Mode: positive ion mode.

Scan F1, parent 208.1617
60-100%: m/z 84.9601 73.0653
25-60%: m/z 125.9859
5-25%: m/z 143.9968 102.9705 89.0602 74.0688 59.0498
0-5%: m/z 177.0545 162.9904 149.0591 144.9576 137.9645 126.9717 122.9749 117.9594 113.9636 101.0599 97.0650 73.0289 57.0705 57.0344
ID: The ion is C10H23O4+. What was isolated is the M+1 isotope of that ion. RT = 14.5 min

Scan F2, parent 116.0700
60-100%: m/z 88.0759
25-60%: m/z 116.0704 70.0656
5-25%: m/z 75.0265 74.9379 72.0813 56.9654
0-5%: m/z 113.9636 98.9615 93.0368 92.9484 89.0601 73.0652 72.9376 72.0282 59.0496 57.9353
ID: Assigned ions: 88.0759 C4H10NO+, 70.0656 C4H8N+. Likely formula C5H9NO2 ([M+H]+, ion C5H10NO2+). Confidence 0.87. RT = 14.5 min

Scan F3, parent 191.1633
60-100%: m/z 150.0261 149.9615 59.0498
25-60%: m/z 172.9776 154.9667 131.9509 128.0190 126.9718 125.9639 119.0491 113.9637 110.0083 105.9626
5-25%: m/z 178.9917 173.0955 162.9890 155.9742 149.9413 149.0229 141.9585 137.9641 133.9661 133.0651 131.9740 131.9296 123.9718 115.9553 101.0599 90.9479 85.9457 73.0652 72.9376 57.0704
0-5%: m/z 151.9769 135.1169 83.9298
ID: The ion is C10H23O3+. This scan alone may not settle the call. Much of the strong signal is not assigned to this ion. RT = 14.4 min

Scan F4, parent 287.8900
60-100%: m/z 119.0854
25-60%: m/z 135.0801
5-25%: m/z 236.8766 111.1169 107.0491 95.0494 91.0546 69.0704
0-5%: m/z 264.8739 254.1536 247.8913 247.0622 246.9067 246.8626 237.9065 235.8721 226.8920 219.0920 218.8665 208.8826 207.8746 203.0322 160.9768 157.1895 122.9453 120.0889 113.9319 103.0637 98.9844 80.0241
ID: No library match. Formula: undetermined. Fragments with one fitting formula: 69.0704 C5H9+. RT = 14.5 min

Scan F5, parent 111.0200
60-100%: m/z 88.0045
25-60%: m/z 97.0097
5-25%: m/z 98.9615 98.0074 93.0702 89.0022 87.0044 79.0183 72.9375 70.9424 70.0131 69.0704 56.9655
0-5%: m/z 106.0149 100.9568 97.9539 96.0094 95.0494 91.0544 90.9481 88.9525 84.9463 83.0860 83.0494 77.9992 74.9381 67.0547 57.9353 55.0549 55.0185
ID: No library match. Formula: undetermined. RT = 14.5 min

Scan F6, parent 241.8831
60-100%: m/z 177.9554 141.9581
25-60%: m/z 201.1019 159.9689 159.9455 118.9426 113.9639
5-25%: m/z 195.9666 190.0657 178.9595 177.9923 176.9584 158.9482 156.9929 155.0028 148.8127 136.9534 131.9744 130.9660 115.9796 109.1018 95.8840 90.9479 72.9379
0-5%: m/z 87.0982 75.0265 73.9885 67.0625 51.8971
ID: Likely inorganic or metal-containing ion. Confidence 0.80. RT = 14.5 min

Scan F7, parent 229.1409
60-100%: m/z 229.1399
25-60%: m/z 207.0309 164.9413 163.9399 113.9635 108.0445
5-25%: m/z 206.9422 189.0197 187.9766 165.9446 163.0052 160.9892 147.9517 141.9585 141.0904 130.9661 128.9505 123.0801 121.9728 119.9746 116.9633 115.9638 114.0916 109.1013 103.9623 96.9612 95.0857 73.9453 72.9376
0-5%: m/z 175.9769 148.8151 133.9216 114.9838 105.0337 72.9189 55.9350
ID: Ion formula probably C10H22NaO4+. This ion alone may not settle the call. Much of the strong signal is not assigned to this ion. RT = 14.5 min

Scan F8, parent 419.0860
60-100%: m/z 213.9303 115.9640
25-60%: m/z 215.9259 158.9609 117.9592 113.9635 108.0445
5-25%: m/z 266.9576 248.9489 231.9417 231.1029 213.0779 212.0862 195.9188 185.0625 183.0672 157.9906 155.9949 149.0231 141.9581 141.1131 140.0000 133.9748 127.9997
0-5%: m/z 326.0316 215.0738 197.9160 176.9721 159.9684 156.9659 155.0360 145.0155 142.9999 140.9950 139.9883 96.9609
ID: Likely inorganic or metal-containing ion. Confidence 0.80. RT = 14.5 min

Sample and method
Listed for the study as a whole: Bacteria, Fungi
Instrument: Q Exactive Plus
Setting: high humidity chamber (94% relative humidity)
Material: building material coupon swab
Dataset: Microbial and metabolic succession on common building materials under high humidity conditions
Keywords: metabolomics, built environment
